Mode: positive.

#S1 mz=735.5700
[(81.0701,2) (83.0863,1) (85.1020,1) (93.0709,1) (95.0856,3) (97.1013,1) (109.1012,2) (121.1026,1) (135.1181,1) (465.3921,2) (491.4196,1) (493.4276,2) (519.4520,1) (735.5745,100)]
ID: Tentatively Tocoretinate, CC(C=CC1=C(C)CCCC1(C)C)=CC=CC(C)=CC(=O)Oc1c(C)c(C)c2c(c1C)CCC(C)(CCCC(C)CCCC(C)CCCC(C)C)O2 or a related isomer (C49H76O3, [M+Na]+). RT = 8.6 min.
Annotated peaks: 735.5745 C49H76NaO3+ (precursor); 519.4520 C35H60NaO+; 491.4196 C33H56NaO+; 109.1012 C8H13+; 97.1013 C7H13+; 95.0856 C7H11+; 93.0709 C7H9+; 85.1020 C6H13+; 83.0863 C6H11+; 81.0701 C6H9+
Chance of each structure for C49H76O3 [M+Na]+: 0.14 Tocoretinate, CC(C=CC1=C(C)CCCC1(C)C)=CC=CC(C)=CC(=O)Oc1c(C)c(C)c2c(c1C)CCC(C)(CCCC(C)CCCC(C)CCCC(C)C)O2; 0.86 other

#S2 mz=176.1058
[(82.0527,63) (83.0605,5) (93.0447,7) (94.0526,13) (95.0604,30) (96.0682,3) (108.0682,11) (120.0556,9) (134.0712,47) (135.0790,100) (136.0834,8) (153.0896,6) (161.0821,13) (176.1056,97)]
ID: Not annotated. RT = 8.6 min

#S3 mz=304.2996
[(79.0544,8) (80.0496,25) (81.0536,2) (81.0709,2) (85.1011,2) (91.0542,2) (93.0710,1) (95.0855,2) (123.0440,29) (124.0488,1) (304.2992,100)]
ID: Composition C21H38N+; not identified further. RT = 8.6 min.
Annotated peaks: 304.2992 C21H38N+ (precursor); 95.0855 C7H11+; 93.0710 C7H9+; 91.0542 C7H7+; 85.1011 C6H13+; 81.0709 C6H9+; 80.0496 C5H6N+; 79.0544 C6H7+

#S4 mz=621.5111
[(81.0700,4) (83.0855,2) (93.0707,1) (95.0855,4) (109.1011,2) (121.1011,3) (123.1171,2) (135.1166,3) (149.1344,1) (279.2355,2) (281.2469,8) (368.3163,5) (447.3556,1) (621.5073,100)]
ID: Ion formula probably C38H69O6+. RT = 8.6 min.
Annotated peaks: 621.5073 C38H69O6+ (precursor); 281.2469 C18H33O2+; 109.1011 C8H13+; 95.0855 C7H11+; 93.0707 C7H9+; 83.0855 C6H11+; 81.0700 C6H9+

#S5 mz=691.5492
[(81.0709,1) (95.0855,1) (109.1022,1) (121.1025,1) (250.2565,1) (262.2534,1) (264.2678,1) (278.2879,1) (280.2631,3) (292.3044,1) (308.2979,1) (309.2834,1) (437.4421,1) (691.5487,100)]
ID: Small ions: 109.1022 C8H13+, 95.0855 C7H11+, 81.0709 C6H9+. RT = 8.6 min

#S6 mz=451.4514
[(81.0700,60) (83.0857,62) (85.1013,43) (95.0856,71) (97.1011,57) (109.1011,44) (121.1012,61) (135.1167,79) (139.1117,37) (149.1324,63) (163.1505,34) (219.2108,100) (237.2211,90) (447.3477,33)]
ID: Ion formula probably C30H59O2+. RT = 8.7 min.
Annotated peaks: 237.2211 C16H29O+; 219.2108 C16H27+; 149.1324 C11H17+; 139.1117 C9H15O+; 109.1011 C8H13+; 97.1011 C7H13+; 95.0856 C7H11+; 85.1013 C6H13+; 83.0857 C6H11+; 81.0700 C6H9+

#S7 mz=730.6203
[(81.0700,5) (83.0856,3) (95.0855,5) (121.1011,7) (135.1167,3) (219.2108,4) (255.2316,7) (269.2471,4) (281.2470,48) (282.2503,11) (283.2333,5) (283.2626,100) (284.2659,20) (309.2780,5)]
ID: Small ions: 95.0855 C7H11+, 81.0700 C6H9+. Formula candidates: C42H84NO8+ 0.46. RT = 8.7 min

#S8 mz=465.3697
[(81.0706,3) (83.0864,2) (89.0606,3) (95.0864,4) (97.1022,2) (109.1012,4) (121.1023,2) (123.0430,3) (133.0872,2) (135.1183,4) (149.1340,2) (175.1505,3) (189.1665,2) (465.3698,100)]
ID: C30H50NaO2+; most likely C30H50O2 as [M+Na]+. No structure assigned. Likely class: Prenol lipids. Another ion of the same compound would help confirm this. RT = 8.7 min.
Annotated peaks: 465.3698 C30H50NaO2+ (precursor); 109.1012 C8H13+; 97.1022 C7H13+; 95.0864 C7H11+; 83.0864 C6H11+; 81.0706 C6H9+

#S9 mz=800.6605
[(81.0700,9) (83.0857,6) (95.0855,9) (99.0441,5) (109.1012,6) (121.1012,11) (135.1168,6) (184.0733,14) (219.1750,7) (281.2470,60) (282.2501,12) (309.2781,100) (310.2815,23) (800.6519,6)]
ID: Small ions: 109.1012 C8H13+, 95.0855 C7H11+, 83.0857 C6H11+, 81.0700 C6H9+. RT = 8.7 min

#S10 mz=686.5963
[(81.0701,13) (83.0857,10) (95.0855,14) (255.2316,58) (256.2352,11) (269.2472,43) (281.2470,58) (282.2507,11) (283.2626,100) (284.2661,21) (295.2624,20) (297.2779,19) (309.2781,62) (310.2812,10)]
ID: Small ions: 95.0855 C7H11+, 83.0857 C6H11+, 81.0701 C6H9+. Formula candidates: C40H80NO7+ 0.22. RT = 8.7 min

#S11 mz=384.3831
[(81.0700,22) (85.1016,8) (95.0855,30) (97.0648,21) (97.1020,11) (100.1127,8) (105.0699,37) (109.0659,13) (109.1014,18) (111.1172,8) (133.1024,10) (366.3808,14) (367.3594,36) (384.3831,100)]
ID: C24H50NO2+; most likely C24H49NO2 as [M+H]+. No structure assigned. RT = 8.7 min.
Annotated peaks: 384.3831 C24H50NO2+ (precursor); 367.3594 C24H47O2+ (loss of NH3); 111.1172 C8H15+; 109.1014 C8H13+; 109.0659 C7H9O+; 105.0699 C8H9+; 100.1127 C6H14N+; 97.1020 C7H13+; 97.0648 C6H9O+; 95.0855 C7H11+; 85.1016 C6H13+; 81.0700 C6H9+
Chance of each structure for C24H49NO2 [M+H]+: 0.25 NAE 22:0, CCCCCCCCCCCCCCCCCCCCCC(=O)NCCO; 0.75 other

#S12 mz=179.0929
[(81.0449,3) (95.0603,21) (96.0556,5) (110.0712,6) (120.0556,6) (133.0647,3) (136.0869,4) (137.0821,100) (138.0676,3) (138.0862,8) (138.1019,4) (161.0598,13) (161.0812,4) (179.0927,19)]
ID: C8H11N4O+; most likely C8H10N4O as [M+H]+. No structure assigned. RT = 8.7 min.
Annotated peaks: 179.0927 C8H11N4O+ (precursor); 161.0812 C8H9N4+ (loss of H2O); 137.0821 C6H9N4+ (loss of C2H2O); 120.0556 C6H6N3+ (loss of C2H5NO); 110.0712 C5H8N3+ (loss of C3H3NO); 96.0556 C4H6N3+ (loss of C4H5NO); 95.0603 C5H7N2+ (loss of C3H4N2O)

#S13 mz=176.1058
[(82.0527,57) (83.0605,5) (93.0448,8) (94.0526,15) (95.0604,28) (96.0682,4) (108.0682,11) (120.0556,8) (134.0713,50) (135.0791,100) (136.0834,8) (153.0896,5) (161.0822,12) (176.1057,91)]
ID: No annotation. RT = 8.7 min

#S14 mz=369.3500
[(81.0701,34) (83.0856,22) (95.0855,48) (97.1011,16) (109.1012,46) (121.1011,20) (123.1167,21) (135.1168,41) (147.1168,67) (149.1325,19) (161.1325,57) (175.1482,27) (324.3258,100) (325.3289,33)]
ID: Small ions: 161.1325 C12H17+, 149.1325 C11H17+, 147.1168 C11H15+, 109.1012 C8H13+, 97.1011 C7H13+, 95.0855 C7H11+, 83.0856 C6H11+, 81.0701 C6H9+. RT = 8.7 min

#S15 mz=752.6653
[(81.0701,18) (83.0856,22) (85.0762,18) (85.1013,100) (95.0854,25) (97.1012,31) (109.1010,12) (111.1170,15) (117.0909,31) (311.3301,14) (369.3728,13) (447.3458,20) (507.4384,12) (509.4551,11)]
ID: C42H90NO9+; most likely C42H86O9 as [M+NH4]+. No structure assigned. Likely class: Organooxygen compounds. RT = 8.8 min.
Annotated peaks: 369.3728 C24H49O2+; 311.3301 C21H43O+; 117.0909 C6H13O2+; 111.1170 C8H15+; 109.1010 C8H13+; 97.1012 C7H13+; 95.0854 C7H11+; 85.1013 C6H13+; 83.0856 C6H11+; 81.0701 C6H9+
Chance of each structure for C42H86O9 [M+NH4]+: 0.20 CCCCCCCCCCCCCCCCCCOCC(C)OCC(C)OCC(C)OCC(C)OCC(C)OCC(C)OCC(C)OCC(C)O (in silico); 0.80 other

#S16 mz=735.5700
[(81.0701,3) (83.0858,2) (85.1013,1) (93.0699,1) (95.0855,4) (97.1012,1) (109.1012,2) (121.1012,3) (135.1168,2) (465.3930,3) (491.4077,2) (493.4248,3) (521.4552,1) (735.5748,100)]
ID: Small ions: 109.1012 C8H13+, 97.1012 C7H13+, 95.0855 C7H11+, 93.0699 C7H9+, 85.1013 C6H13+, 83.0858 C6H11+, 81.0701 C6H9+. RT = 8.8 min

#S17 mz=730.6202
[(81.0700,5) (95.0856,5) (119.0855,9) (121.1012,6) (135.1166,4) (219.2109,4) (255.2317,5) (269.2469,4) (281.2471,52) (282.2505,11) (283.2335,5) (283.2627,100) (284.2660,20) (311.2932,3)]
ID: Small ions: 119.0855 C9H11+. Formula candidates: C42H84NO8+ 0.49. RT = 8.8 min

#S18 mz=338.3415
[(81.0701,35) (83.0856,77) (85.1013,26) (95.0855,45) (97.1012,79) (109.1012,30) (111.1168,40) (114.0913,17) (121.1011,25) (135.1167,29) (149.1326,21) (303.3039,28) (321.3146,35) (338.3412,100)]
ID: A weak lead: FA 22:1 amide, C22H43NO, [M+H]+. RT = 8.8 min.
Annotated peaks: 338.3412 C22H44NO+ (precursor); 321.3146 C22H41O+ (loss of NH3); 303.3039 C22H39+ (loss of H2O + NH3); 149.1326 C11H17+; 114.0913 C6H12NO+; 111.1168 C8H15+; 109.1012 C8H13+; 97.1012 C7H13+; 95.0855 C7H11+; 85.1013 C6H13+; 83.0856 C6H11+; 81.0701 C6H9+

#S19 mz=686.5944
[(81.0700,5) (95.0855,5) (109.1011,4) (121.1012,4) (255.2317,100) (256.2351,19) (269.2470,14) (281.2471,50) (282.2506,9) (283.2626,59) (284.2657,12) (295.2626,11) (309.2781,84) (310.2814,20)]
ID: Formula candidates: C40H80NO7+ 0.49. RT = 8.8 min

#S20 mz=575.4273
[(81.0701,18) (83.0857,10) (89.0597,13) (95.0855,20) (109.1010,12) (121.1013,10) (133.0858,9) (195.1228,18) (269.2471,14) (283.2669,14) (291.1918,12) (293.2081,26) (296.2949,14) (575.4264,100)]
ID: Ion formula probably C33H60NaO6+. RT = 8.8 min.
Annotated peaks: 575.4264 C33H60NaO6+ (precursor); 293.2081 C16H30NaO3+; 291.1918 C16H28NaO3+; 269.2471 C17H33O2+; 195.1228 C8H19O5+; 109.1010 C8H13+; 95.0855 C7H11+; 83.0857 C6H11+; 81.0701 C6H9+

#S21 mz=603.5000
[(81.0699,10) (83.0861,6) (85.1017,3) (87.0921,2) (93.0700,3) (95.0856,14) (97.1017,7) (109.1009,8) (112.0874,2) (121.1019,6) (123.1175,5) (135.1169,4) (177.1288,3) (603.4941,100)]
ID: Ion formula probably C36H68NaO5+. RT = 8.8 min.
Annotated peaks: 603.4941 C36H68NaO5+ (precursor); 109.1009 C8H13+; 97.1017 C7H13+; 95.0856 C7H11+; 93.0700 C7H9+; 85.1017 C6H13+; 83.0861 C6H11+; 81.0699 C6H9+

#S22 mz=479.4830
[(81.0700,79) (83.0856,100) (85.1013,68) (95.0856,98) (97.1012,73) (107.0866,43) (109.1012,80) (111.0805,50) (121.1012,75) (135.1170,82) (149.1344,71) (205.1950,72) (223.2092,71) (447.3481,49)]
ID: C32H63O2+; most likely C32H62O2 as [M+H]+. No structure assigned. RT = 8.8 min.
Annotated peaks: 205.1950 C15H25+; 111.0805 C7H11O+; 109.1012 C8H13+; 107.0866 C8H11+; 97.1012 C7H13+; 95.0856 C7H11+; 85.1013 C6H13+; 83.0856 C6H11+; 81.0700 C6H9+
Chance of each structure for C32H62O2 [M+H]+: 0.30 1-O-hexadecyl (9Z)-hexadecenoate, CCCCCCC=CCCCCCCCC(=O)OCCCCCCCCCCCCCCCC; 0.05 13-methylpentadecyl (Z)-hexadec-9-enoate, CCCCCCC=CCCCCCCCC(=O)OCCCCCCCCCCCCC(C)CC; 0.65 other

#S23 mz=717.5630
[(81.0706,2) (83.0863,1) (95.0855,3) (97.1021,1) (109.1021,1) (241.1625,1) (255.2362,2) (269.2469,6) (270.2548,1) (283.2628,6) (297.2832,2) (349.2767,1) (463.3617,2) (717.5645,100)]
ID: Small ions: 109.1021 C8H13+, 97.1021 C7H13+, 95.0855 C7H11+, 83.0863 C6H11+, 81.0706 C6H9+. RT = 8.8 min

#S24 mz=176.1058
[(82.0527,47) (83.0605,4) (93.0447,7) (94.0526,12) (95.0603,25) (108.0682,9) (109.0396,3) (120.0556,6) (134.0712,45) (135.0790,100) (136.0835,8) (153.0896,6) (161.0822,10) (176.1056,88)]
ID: No annotation. RT = 8.8 min

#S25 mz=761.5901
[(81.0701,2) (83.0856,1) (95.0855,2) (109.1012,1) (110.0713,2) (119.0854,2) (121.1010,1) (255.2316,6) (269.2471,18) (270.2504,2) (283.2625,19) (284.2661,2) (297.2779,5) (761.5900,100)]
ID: Small ions: 119.0854 C9H11+, 109.1012 C8H13+, 95.0855 C7H11+, 83.0856 C6H11+, 81.0701 C6H9+. RT = 8.8 min

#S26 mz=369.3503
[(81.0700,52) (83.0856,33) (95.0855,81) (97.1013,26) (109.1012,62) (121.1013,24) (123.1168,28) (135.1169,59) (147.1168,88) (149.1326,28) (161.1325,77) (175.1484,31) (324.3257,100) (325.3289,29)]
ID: Small ions: 161.1325 C12H17+, 149.1326 C11H17+, 147.1168 C11H15+, 109.1012 C8H13+, 97.1013 C7H13+, 95.0855 C7H11+, 83.0856 C6H11+, 81.0700 C6H9+. RT = 8.8 min

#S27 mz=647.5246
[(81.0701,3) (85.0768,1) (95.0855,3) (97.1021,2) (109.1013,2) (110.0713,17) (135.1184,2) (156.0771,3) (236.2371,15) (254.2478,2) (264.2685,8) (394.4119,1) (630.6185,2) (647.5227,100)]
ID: Small ions: 109.1013 C8H13+, 97.1021 C7H13+, 95.0855 C7H11+, 85.0768 C4H9N2+, 81.0701 C6H9+. RT = 8.8 min

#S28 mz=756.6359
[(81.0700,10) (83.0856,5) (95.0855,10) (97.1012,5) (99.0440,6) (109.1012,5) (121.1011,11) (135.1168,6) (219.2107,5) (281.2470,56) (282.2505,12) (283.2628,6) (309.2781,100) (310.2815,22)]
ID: Small ions: 109.1012 C8H13+, 95.0855 C7H11+, 83.0856 C6H11+, 81.0700 C6H9+. RT = 8.9 min

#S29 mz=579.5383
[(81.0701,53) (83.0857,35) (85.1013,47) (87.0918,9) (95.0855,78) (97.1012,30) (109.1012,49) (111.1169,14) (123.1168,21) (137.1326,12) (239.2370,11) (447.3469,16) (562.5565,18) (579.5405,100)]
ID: Small ions: 137.1326 C10H17+, 111.1169 C8H15+, 109.1012 C8H13+, 97.1012 C7H13+, 95.0855 C7H11+, 87.0918 C4H11N2+, 85.1013 C6H13+, 83.0857 C6H11+, 81.0701 C6H9+. Formula candidates: C37H71O4+ 0.15. RT = 8.9 min

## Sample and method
Organisms in the study include: Homo sapiens, Propionibacterium acnes
Acquired on: Q Exactive
Study design: Hair follicle extracts were analysed to detect propimycin, a cyclic peptide potentially produced by Propionibacterium acnes in skin pores. Untargeted LC-MS was combined with targeted analysis. Samples include patient follicle extracts, colony samples, blanks and standards.
Preparation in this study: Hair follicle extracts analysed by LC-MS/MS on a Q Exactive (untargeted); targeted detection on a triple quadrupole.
Data set: hair follicles propimycin detection
Keywords: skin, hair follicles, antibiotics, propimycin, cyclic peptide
